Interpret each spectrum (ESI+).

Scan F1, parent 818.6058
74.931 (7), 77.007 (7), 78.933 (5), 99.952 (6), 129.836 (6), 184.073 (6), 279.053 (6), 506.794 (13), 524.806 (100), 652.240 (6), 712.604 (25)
Best ion formula, uncertain: C48H85NO7P+. Some main peaks are unassigned, so the spectrum may be mixed. It comes off at 5.1 min.

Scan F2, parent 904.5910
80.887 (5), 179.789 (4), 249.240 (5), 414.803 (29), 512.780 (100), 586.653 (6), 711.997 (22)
Best ion formula, uncertain: C47H87NO13P+. Some main peaks are unassigned, so the spectrum may be mixed. It comes off at 5.3 min.

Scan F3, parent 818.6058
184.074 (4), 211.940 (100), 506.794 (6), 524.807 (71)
Best ion formula, uncertain: C48H85NO7P+. The call may need more than this one scan. Some main peaks are unassigned, so the spectrum may be mixed. It comes off at 5.4 min.

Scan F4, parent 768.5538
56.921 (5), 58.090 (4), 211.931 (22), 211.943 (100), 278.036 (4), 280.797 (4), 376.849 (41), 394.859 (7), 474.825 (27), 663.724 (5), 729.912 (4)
Best ion formula, uncertain: C43H79NO8P+. A better scan would help confirm this. Some main peaks are unassigned, so the spectrum may be mixed. It comes off at 5.6 min.

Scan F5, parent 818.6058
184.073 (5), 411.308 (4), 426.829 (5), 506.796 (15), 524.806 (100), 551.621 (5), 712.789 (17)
Best ion formula, uncertain: C48H85NO7P+. A better scan would help confirm this. Some main peaks are unassigned, so the spectrum may be mixed. It comes off at 5.8 min.

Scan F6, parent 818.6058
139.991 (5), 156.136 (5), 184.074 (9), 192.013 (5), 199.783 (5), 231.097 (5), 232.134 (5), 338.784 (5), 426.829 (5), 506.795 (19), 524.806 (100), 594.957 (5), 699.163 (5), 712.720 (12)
Best ion formula, uncertain: C48H85NO7P+. A better scan would help confirm this. Some main peaks are unassigned, so the spectrum may be mixed. It comes off at 5.9 min.

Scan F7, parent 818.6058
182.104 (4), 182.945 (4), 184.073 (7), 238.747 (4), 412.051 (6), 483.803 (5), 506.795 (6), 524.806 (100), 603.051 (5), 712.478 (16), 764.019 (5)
Best ion formula, uncertain: C48H85NO7P+. A better scan would help confirm this. Some main peaks are unassigned, so the spectrum may be mixed. It comes off at 6.0 min.

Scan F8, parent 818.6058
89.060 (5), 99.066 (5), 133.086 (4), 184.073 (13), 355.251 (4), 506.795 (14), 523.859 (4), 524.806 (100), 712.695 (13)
Best ion formula, uncertain: C48H85NO7P+. A better scan would help confirm this. Some main peaks are unassigned, so the spectrum may be mixed. It comes off at 6.1 min.

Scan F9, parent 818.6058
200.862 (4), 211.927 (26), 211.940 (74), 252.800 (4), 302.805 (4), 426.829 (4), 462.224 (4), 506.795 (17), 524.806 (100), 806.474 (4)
Best ion formula, uncertain: C48H85NO7P+. A better scan would help confirm this. Some main peaks are unassigned, so the spectrum may be mixed. It comes off at 6.2 min.

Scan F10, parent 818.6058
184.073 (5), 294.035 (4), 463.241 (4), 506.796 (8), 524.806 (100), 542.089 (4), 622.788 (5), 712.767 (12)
Best ion formula, uncertain: C48H85NO7P+. A better scan would help confirm this. Some main peaks are unassigned, so the spectrum may be mixed. It comes off at 6.2 min.

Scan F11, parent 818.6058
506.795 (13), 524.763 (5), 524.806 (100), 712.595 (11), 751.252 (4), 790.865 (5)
Best ion formula, uncertain: C48H85NO7P+. Some main peaks are unassigned, so the spectrum may be mixed. It comes off at 6.3 min.

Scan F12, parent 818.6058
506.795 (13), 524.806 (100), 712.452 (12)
Best ion formula, uncertain: C48H85NO7P+. A better scan would help confirm this. Some main peaks are unassigned, so the spectrum may be mixed. It comes off at 6.4 min.

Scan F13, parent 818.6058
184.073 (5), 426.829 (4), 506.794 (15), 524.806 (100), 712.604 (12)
Best ion formula, uncertain: C48H85NO7P+. A better scan would help confirm this. Some main peaks are unassigned, so the spectrum may be mixed. It comes off at 6.5 min.

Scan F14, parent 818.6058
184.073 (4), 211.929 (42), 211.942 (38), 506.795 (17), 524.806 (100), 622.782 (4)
Best ion formula, uncertain: C48H85NO7P+. The call may need more than this one scan. Some main peaks are unassigned, so the spectrum may be mixed. It comes off at 6.6 min.

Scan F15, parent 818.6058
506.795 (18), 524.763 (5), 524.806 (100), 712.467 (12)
Best ion formula, uncertain: C48H85NO7P+. The call may need more than this one scan. Some main peaks are unassigned, so the spectrum may be mixed. It comes off at 6.8 min.

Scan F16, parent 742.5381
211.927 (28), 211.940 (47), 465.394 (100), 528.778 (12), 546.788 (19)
Best ion formula, uncertain: C41H77NO8P+. Some main peaks are unassigned, so the spectrum may be mixed. It comes off at 6.9 min.

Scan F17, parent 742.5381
184.074 (4), 465.394 (100, C29H53O4+), 528.777 (15), 546.789 (20), 712.586 (5)
Best ion formula, uncertain: C41H77NO8P+. A better scan would help confirm this. It comes off at 6.9 min.

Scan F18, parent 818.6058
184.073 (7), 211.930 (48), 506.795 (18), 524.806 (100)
Best ion formula, uncertain: C48H85NO7P+. The call may need more than this one scan. Some main peaks are unassigned, so the spectrum may be mixed. It comes off at 7.0 min.

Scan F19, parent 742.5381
465.394 (100, C29H53O4+), 528.777 (13), 546.789 (19), 712.542 (7)
Best ion formula, uncertain: C41H77NO8P+. A better scan would help confirm this. It comes off at 7.0 min.

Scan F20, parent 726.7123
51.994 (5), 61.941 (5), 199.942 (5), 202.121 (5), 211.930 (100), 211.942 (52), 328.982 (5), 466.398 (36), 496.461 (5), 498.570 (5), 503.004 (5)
Best ion formula, uncertain: C49H92NO2+. Some main peaks are unassigned, so the spectrum may be mixed. It comes off at 7.0 min.

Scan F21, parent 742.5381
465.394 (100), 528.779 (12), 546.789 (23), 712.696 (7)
Ranked ion formulas (unconfirmed): C41H77NO8P+ (score 0.09, explains 26%). It comes off at 7.1 min.

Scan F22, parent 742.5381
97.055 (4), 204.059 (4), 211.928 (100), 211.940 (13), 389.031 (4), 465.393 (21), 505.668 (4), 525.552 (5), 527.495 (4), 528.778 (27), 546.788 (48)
Best ion formula, uncertain: C41H77NO8P+. Some main peaks are unassigned, so the spectrum may be mixed. It comes off at 7.3 min.

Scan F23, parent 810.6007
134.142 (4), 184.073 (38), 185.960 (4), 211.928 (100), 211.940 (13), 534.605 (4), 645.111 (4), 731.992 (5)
The ion is C46H85NO8P+. Some main peaks are unassigned, so the spectrum may be mixed. It comes off at 7.4 min.

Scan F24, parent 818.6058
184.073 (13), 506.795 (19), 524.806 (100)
Best ion formula, uncertain: C48H85NO7P+. The call may need more than this one scan. Some main peaks are unassigned, so the spectrum may be mixed. It comes off at 7.5 min.

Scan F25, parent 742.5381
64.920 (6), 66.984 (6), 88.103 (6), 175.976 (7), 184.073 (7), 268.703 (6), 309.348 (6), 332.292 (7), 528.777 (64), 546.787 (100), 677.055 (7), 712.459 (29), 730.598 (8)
Best ion formula, uncertain: C41H77NO8P+. A better scan would help confirm this. Some main peaks are unassigned, so the spectrum may be mixed. It comes off at 7.6 min.

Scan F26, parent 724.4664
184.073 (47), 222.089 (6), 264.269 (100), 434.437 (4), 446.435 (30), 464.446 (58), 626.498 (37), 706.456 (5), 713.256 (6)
Ranked ion formulas (unconfirmed): C36H70NO11S+ (score 0.84, explains 72%). The first would be C36H69NO11S as [M+H]+. Under C36H70NO11S+: peaks explained: 706.456 C36H68NO10S+, 626.498 C36H68NO7+, 464.446 C30H58NO2+, 446.435 C30H56NO+, 434.437 C29H56NO+, 264.269 C18H34N+. It comes off at 7.6 min.

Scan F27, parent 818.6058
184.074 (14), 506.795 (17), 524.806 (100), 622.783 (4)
Best ion formula, uncertain: C48H85NO7P+. The call may need more than this one scan. Some main peaks are unassigned, so the spectrum may be mixed. It comes off at 7.7 min.

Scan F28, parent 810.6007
64.882 (4), 64.905 (4), 184.073 (42), 194.998 (4), 441.925 (4), 513.547 (5), 533.419 (100, C33H57O5+), 564.740 (4), 712.662 (17), 773.966 (4), 785.084 (5)
Likely formula C46H84NO8P ([M+H]+, ion C46H85NO8P+). Class: Glycerophospholipids. A better scan would help confirm this. It comes off at 7.7 min.

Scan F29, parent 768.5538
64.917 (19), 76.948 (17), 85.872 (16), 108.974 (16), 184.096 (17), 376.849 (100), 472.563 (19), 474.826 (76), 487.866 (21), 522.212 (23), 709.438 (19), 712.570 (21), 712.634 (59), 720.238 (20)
Best ion formula, uncertain: C43H79NO8P+. A better scan would help confirm this. It comes off at 7.7 min.

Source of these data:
Organism: Saccharomyces cerevisiae
Instrument: Q Exactive
Study design: Targeted lipidomics validation of LipidCreator transition lists in a yeast lipid matrix. Target lipids were spiked into Saccharomyces cerevisiae extract alongside decoy lipids to assess true and false identifications. No experimental group comparison is designed.
Method: LC-MS PRM, Q Exactive HF, C18 reverse phase
Material: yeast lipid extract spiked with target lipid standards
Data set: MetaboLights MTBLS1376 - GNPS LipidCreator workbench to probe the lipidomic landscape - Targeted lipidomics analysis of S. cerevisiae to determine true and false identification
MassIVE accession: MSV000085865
